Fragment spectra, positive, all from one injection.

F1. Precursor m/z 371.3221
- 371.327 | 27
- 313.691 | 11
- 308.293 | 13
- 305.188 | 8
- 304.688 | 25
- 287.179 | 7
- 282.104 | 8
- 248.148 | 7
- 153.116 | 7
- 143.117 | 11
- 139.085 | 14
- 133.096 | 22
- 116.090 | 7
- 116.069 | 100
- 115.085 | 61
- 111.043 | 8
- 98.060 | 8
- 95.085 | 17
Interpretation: Best ion formula, uncertain: C21H43N2O3+. Confidence 0.77. Retention time: 10.1 min.
Peak formulas, by exact mass: 371.327: C21H43N2O3+ (precursor) | 308.293: C20H38NO+ (loss of CH5NO2) | 143.117: C7H15N2O+ | 139.085: C7H11N2O+ | 116.069: C5H10NO2+ | 115.085: C5H11N2O+ | 111.043: C6H7O2+ | 98.060: C5H8NO+ | 95.085: C7H11+

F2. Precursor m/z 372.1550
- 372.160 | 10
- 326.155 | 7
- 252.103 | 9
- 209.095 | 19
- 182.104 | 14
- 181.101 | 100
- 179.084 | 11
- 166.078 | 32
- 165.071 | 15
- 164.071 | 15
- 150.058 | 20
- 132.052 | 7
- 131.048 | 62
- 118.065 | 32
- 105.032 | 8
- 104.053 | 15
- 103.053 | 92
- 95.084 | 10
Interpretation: Ranked ion formulas (unconfirmed): C17H27NO6P+, score 0.51. If C17H27NO6P+: fragments: 252.103 C16H14NO2+, 181.101 C14H13+, 179.084 C14H11+, 165.071 C13H9+, 164.071 C9H10NO2+, 131.048 C9H7O+, 118.065 C8H8N+, 105.032 C7H5O+, 103.053 C8H7+, 95.084 C7H11+. Retention time: 9.8 min.

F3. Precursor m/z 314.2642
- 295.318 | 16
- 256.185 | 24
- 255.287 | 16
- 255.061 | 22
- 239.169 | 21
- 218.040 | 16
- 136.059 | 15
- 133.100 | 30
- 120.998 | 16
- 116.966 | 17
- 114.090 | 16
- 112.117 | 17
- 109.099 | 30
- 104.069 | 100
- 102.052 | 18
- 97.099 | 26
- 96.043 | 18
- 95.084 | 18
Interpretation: By mass alone: 104.069 C4H10NO2+, 97.099 C7H13+. Ranked ion formulas (unconfirmed): C18H36NO3+, score 0.19. Retention time: 11.0 min.

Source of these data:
Source: Photorhabdus or Xenorhabdus
MS platform: impact
Preparation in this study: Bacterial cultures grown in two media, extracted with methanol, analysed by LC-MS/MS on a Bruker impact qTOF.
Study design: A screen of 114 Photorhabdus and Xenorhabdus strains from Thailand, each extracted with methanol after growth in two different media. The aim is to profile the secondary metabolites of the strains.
Material: bacterial culture extract
Method: Bruker impact qTOF LC-MS/MS
Extract: methanol
Project: PhotoXeno Thai screen
Accession: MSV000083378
